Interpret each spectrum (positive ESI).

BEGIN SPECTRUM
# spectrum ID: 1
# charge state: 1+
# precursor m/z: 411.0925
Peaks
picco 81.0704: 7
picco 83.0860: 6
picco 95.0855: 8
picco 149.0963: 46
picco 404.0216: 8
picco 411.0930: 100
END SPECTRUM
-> Ranked ion formulas (unconfirmed): C18H19O11+ (score 0.50, explains 84%); C19H15N4O7+ (score 0.16, explains 84%). The first would be C18H18O11 as [M+H]+. Under C18H19O11+: fragments: 149.0963 C10H13O+, 95.0855 C7H11+, 83.0860 C6H11+, 81.0704 C6H9+. RT = 6.8 min

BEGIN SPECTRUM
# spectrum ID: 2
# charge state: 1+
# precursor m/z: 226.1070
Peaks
picco 55.0550: 9 C4H7+ (loss of C7H9NO4)
picco 58.0223: 5
picco 59.0504: 4
picco 65.0087: 4
picco 83.0497: 7 C5H7O+ (loss of C6H9NO3)
picco 91.0547: 6 C7H7+ (loss of C4H9NO4)
picco 101.0602: 25 C5H9O2+ (loss of C6H7NO2)
picco 102.8557: 5
picco 126.0551: 57 C6H8NO2+ (loss of C5H8O2)
picco 226.1072: 100 C11H16NO4+ precursor
END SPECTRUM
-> Best ion formula, uncertain: C11H16NO4+. (p = 0.63). RT = 11.7 min.
Ranked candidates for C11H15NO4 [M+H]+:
- 5-(3-hydroxy-2-methyl-4-oxo-1-pyridinyl)pentanoic acid, Cc1c(O)c(=O)ccn1CCCCC(=O)O (0.18)
- none of these (0.82)

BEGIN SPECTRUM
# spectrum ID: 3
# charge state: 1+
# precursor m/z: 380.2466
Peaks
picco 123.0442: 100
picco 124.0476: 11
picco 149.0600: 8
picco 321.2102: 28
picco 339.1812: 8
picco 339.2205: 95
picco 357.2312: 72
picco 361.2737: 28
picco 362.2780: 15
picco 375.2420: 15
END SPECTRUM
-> Small ions: 123.0442 C7H7O2+. RT = 6.9 min

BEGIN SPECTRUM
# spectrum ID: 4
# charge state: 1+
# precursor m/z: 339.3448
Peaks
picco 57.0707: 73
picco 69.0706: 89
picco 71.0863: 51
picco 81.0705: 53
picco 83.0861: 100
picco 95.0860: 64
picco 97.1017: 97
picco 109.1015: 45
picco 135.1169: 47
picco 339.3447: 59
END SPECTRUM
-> A weak lead: FA 22:1 amide, C22H43NO, [M+H]+. What was isolated is the M+1 isotope of that ion. (p = 0.85). RT = 9.0 min

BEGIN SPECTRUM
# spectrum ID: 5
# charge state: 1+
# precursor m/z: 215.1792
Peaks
picco 107.0856: 10 C8H11+ (loss of C8H12)
picco 121.1014: 12 C9H13+ (loss of C7H10)
picco 131.0856: 25 C10H11+ (loss of C6H12)
picco 133.9300: 15
picco 145.1010: 9 C11H13+ (loss of C5H10)
picco 151.9402: 42
picco 159.1169: 18 C12H15+ (loss of C4H8)
picco 173.1327: 24 C13H17+ (loss of C3H6)
picco 212.8781: 7
picco 215.1796: 100 C16H23+ precursor
END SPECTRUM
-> Composition C16H23+; not identified further. (p = 1.00). RT = 8.1 min

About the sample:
Organism or sample type: Rattus norvegicus
Acquired on: Q Exactive
Study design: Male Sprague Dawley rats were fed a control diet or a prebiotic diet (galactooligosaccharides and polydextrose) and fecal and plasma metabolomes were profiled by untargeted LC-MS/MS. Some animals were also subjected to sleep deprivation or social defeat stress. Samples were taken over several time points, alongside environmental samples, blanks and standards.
Sample: extract: methanol-water methanol-water (1:1); method: C18 reverse phase, positive mode, Q Exactive; strain: Sprague Dawley; latitude and longitude as deposited: 42.06 N, 87.67 W; treatment: prebiotic diet (GOS and polydextrose); time: time point 1; material: feces
Study: ONR Primary - Stool and Plasma
